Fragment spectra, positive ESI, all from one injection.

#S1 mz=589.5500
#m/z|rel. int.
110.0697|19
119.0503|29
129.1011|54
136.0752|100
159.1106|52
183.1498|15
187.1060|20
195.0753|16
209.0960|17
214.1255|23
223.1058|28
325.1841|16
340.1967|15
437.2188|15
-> No formula scored well. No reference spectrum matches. Elutes at 4.3 min.

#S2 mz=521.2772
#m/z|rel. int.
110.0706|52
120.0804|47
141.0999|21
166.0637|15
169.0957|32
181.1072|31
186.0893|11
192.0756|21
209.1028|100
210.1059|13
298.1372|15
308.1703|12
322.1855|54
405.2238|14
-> Fragments with one fitting formula: 120.0804 C8H10N+. No formula scored well. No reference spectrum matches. Elutes at 4.3 min.

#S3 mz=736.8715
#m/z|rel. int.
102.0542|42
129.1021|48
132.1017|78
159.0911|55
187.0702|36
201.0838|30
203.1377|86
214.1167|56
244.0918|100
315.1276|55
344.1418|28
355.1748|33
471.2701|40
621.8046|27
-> Fragments with one fitting formula: 102.0542 C4H8NO2+. No formula scored well. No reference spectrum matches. Elutes at 4.3 min.

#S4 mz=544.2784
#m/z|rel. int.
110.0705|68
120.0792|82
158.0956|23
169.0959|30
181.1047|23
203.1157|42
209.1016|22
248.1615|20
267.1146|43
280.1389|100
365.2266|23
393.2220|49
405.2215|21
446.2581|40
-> No formula scored well. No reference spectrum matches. Elutes at 4.3 min.

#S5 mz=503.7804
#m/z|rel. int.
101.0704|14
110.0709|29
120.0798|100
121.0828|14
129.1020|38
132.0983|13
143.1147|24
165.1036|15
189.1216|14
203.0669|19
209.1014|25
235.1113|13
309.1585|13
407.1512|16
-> Fragments with one fitting formula: 101.0704 C4H9N2O+. No formula scored well. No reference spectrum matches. Elutes at 4.4 min.

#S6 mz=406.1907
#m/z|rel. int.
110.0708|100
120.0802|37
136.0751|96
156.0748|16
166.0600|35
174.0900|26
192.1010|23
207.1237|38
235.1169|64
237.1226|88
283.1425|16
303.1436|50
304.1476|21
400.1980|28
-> Fragments with one fitting formula: 120.0802 C8H10N+. No formula scored well. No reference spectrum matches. Elutes at 4.4 min.

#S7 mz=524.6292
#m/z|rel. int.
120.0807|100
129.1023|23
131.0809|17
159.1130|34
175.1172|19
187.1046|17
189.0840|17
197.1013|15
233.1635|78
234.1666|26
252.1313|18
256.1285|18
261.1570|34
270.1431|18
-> Fragments with one fitting formula: 120.0807 C8H10N+. No formula scored well. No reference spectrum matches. Elutes at 4.4 min.

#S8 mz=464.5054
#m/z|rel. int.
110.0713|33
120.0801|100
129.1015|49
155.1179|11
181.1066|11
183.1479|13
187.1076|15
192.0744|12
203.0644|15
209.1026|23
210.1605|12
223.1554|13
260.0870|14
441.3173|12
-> Fragments with one fitting formula: 120.0801 C8H10N+. No formula scored well. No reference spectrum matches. Elutes at 4.5 min.

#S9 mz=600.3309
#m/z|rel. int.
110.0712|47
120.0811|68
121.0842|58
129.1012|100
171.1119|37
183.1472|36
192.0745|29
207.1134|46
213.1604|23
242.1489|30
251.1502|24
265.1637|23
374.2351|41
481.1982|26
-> Fragments with one fitting formula: 121.0842 C5H13O3+, 120.0811 C8H10N+. No formula scored well. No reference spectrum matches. Elutes at 4.5 min.

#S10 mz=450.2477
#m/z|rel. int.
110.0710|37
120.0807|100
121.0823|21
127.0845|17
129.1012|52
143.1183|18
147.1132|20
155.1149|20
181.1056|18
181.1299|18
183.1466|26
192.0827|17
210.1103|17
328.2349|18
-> Fragments with one fitting formula: 143.1183 C7H15N2O+, 120.0807 C8H10N+. No formula scored well. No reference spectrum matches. Elutes at 4.5 min.

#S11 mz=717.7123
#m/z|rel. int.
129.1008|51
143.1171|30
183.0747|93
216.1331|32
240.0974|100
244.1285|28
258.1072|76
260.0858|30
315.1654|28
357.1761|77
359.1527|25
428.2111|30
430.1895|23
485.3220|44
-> No formula scored well. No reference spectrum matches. Elutes at 4.7 min.

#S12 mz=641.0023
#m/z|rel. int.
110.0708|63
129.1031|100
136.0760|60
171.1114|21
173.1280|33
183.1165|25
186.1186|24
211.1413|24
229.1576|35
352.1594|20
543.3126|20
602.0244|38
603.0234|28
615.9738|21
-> Fragments with one fitting formula: 136.0760 C8H10NO+. No formula scored well. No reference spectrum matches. Elutes at 4.7 min.

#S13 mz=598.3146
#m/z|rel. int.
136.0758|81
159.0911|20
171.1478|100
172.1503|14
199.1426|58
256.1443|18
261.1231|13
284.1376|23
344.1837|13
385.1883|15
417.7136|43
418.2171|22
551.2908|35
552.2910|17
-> No formula scored well. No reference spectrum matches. Elutes at 4.7 min.

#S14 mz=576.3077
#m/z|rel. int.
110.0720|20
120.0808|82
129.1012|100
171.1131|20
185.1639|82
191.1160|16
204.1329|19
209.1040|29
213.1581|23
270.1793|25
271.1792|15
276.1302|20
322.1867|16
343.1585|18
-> Fragments with one fitting formula: 120.0808 C8H10N+. No formula scored well. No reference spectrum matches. Elutes at 4.8 min.

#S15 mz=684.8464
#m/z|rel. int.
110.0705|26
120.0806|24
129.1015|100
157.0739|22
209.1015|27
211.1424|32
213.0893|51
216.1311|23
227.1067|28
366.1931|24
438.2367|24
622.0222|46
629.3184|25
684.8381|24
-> Fragments with one fitting formula: 120.0806 C8H10N+. No formula scored well. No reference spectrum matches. Elutes at 4.8 min.

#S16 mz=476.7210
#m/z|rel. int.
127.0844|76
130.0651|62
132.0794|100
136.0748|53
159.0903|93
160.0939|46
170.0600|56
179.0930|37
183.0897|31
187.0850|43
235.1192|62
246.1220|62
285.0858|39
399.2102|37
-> Fragments with one fitting formula: 130.0651 C9H8N+. No formula scored well. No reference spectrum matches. Elutes at 4.8 min.

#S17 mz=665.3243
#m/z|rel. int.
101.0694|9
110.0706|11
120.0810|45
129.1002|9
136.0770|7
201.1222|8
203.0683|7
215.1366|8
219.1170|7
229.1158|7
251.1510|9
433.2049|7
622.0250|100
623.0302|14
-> Fragments with one fitting formula: 120.0810 C8H10N+, 101.0694 C4H9N2O+. No formula scored well. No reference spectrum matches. Elutes at 4.8 min.

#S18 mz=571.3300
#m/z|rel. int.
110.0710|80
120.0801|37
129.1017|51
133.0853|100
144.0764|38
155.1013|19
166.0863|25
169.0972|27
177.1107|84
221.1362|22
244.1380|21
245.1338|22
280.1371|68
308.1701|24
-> Fragments with one fitting formula: 120.0801 C8H10N+. No formula scored well. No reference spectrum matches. Elutes at 4.9 min.

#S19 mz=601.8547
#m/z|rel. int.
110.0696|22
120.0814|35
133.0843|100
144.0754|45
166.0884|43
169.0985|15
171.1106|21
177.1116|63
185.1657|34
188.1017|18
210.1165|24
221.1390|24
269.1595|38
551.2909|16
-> Fragments with one fitting formula: 144.0754 C5H10N3O2+, 120.0814 C8H10N+. No formula scored well. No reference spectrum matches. Elutes at 5.0 min.

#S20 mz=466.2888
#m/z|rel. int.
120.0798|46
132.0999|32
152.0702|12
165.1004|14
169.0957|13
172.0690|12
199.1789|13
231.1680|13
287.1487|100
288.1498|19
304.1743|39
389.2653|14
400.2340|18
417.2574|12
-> No formula scored well. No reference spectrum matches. Elutes at 5.1 min.

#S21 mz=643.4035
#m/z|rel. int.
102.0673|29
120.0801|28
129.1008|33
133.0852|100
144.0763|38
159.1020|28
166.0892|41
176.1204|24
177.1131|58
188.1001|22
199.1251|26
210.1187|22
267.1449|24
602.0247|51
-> Fragments with one fitting formula: 120.0801 C8H10N+. No formula scored well. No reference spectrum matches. Elutes at 5.1 min.

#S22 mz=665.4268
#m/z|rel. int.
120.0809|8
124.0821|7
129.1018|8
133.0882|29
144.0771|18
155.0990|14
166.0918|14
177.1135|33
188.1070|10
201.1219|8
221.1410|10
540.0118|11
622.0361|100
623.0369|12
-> Fragments with one fitting formula: 120.0809 C8H10N+. No formula scored well. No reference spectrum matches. Elutes at 5.2 min.

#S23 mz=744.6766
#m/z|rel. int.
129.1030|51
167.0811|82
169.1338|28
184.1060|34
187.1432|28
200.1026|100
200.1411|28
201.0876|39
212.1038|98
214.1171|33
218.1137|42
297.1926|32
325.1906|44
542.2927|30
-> No formula scored well. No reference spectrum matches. Elutes at 5.2 min.

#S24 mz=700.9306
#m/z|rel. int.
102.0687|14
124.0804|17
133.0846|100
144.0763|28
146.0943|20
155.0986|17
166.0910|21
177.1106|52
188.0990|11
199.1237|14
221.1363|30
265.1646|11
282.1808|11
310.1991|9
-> No formula scored well. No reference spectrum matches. Elutes at 5.2 min.

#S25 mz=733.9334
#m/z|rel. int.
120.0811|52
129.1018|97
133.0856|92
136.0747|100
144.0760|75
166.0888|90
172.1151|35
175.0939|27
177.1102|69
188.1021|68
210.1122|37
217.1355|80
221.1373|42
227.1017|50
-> Fragments with one fitting formula: 120.0811 C8H10N+. No formula scored well. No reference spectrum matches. Elutes at 5.3 min.

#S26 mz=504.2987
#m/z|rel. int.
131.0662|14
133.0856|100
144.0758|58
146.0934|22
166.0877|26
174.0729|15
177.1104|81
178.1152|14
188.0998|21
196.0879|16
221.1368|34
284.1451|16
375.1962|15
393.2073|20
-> Likely formula C21H42O12 ([M+NH4]+, ion C21H46NO12+). This scan alone may not settle the call. Estimated probability 0.78. Elutes at 5.3 min.
Assigned peaks: m/z 133.0856 C6H13O3+ | m/z 177.1104 C8H17O4+ | m/z 221.1368 C10H21O5+ | m/z 393.2073 C18H33O9+ (C3H13NO3 lost)
Candidates for C21H42O12 [M+NH4]+, with the chance of each: 25% COC(=O)COCCOCCOCCOCCOCCOCCOCCOCCOCCO | 21% O=C(O)CCOCCOCCOCCOCCOCCOCCOCCOCCOCCO | 54% other

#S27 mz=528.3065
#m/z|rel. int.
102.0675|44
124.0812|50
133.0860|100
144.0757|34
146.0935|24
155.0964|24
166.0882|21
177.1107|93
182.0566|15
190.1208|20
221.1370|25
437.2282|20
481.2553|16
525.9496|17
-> Likely formula C22H45N3O11 ([M+H]+, ion C22H46N3O11+). Estimated probability 0.74. Elutes at 5.4 min.
Assigned peaks: m/z 133.0860 C6H13O3+ | m/z 144.0757 C5H10N3O2+ | m/z 177.1107 C8H17O4+ | m/z 190.1208 C12H16NO+ | m/z 221.1370 C10H21O5+
Candidates, with the chance of each: 42% [N-]=[N+]=NCCOCCOCCOCCOCCOCCOCCOCCOCCOCCOCCO as [M+H]+ | 6% [N-]=[N+]=C1COCCOCCOCCOCCOCCOCCOCCOCCOCCOCCO1 as [M+NH4]+ (in silico) | 52% other

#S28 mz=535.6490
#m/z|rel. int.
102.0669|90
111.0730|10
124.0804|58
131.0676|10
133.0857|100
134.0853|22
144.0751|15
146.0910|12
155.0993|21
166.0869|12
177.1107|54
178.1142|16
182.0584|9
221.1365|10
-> Fragments with one fitting formula: 146.0910 C5H12N3O2+, 144.0751 C5H10N3O2+. No formula scored well. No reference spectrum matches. Elutes at 5.4 min.

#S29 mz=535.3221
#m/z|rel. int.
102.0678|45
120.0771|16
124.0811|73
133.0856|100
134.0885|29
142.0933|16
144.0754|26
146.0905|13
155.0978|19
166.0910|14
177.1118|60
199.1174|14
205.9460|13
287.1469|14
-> Fragments with one fitting formula: 146.0905 C5H12N3O2+, 144.0754 C5H10N3O2+. No formula scored well. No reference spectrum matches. Elutes at 5.4 min.

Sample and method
Organism or sample type: Homo sapiens
Mass spectrometer: maXis
Preparation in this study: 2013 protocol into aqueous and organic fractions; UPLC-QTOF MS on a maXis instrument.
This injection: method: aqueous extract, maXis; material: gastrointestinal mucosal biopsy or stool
Data set: Human dataset
Keywords: Human, Gastrointestinal tract
